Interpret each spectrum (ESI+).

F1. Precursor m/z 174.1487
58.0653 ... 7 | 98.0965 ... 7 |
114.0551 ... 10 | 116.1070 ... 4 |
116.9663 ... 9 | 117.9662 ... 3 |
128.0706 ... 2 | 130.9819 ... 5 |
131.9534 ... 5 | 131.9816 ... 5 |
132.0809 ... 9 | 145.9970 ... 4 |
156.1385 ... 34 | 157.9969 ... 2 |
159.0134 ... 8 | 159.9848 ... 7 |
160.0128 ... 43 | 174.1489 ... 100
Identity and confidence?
Ion formula C9H20NO2+; adduct and structure open. RT = 133 s

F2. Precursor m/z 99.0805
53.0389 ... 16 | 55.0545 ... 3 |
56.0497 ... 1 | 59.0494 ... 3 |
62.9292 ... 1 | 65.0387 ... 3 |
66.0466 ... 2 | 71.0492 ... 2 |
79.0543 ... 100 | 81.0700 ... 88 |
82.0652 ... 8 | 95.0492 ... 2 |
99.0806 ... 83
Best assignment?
Ion C6H11O+, likely [M+H]+ of C6H10O; structure open. RT = 137 s.
Candidates for C6H10O [M+H]+, with the chance of each: Methylpentynol, C#CC(C)(O)CC (17%) | Cyclohexanone, O=C1CCCCC1 (6%) | 1-cyclobutylethanone, CC(=O)C1CCC1 (5%) | not listed (72%)
Peak formulas, by exact mass: m/z 99.0806 C6H11O+ (precursor) | m/z 81.0700 C6H9+ loss of H2O | m/z 53.0389 C4H5+ loss of C2H6O

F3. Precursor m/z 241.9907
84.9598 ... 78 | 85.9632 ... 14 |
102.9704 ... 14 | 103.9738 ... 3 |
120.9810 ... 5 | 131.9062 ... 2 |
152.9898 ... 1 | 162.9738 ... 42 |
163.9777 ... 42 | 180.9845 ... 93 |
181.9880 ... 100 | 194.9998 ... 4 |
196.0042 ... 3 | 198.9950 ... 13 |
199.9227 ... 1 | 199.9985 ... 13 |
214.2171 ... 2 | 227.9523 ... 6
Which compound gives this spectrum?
Likely inorganic or metal-containing ion. RT = 96 s

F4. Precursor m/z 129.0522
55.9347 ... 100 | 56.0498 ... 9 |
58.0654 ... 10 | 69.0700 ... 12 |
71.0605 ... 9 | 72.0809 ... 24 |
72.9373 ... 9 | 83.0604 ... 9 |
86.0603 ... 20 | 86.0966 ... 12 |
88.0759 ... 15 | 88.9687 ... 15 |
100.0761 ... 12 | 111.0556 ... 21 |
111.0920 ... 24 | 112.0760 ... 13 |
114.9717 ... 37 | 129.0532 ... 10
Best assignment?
Fragments with one fitting formula: 83.0604 C4H7N2+, 71.0605 C3H7N2+, 56.0498 C3H6N+. RT = 151 s

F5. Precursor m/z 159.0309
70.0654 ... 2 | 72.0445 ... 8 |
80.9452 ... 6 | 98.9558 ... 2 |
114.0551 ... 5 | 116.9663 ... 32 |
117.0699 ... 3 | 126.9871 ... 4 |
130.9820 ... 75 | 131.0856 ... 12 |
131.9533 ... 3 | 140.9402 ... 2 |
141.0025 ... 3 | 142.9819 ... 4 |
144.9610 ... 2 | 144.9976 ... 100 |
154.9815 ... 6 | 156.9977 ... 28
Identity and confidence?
Fragments with one fitting formula: 72.0445 C3H6NO+. RT = 127 s

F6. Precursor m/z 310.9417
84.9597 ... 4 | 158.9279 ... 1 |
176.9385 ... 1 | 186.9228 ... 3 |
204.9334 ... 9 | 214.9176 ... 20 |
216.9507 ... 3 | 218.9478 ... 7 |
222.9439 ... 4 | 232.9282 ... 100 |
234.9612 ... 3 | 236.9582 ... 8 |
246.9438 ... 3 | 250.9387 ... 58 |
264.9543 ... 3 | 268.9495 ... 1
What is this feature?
Likely inorganic or metal-containing ion. RT = 104 s

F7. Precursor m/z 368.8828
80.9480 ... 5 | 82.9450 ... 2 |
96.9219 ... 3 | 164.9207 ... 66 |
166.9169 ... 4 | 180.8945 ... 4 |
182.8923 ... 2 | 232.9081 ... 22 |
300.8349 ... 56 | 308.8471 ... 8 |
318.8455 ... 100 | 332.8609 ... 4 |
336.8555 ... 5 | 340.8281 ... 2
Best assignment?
Likely inorganic or metal-containing ion. RT = 113 s

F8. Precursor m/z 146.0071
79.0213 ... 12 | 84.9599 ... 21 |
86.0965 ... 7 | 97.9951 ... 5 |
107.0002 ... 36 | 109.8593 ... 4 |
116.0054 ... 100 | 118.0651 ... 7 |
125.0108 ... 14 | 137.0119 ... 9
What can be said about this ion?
Unassigned. RT = 105 s

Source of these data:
Instrument: Q Exactive HF
Preparation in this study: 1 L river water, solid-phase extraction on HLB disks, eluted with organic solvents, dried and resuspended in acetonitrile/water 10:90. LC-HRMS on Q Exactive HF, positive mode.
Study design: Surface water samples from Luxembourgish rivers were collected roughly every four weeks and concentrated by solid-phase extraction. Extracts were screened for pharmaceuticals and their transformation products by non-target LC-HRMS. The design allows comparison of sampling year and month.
Setting: river, Luxembourg monitoring
Material: river surface water
Method: LC-HRMS Q Exactive HF, positive mode
Extract: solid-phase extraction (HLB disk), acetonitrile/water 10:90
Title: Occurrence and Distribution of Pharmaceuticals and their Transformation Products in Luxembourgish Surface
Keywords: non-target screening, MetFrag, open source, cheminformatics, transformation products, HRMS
